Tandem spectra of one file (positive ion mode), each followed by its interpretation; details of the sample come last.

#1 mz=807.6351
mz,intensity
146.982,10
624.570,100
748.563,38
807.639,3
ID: A weak lead: SM 40:2;O2, C45H89N2O6P, [M+Na]+. RT 22.3 min.
Assigned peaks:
  146.982 = C2H5NaO4P+
  748.563 = C42H80NNaO6P+ (loss of C3H9N)
  807.639 = C45H89N2NaO6P+ precursor

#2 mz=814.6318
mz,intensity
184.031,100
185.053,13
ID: Ion C46H89NO8P+, likely [M+H]+ of C46H88NO8P; structure open. Class: Glycerophospholipids. RT 22.4 min.

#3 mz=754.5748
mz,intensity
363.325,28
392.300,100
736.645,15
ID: Ion formula probably C43H81NO7P+. RT 22.4 min.

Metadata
MS platform: LTQ Velos ETD
This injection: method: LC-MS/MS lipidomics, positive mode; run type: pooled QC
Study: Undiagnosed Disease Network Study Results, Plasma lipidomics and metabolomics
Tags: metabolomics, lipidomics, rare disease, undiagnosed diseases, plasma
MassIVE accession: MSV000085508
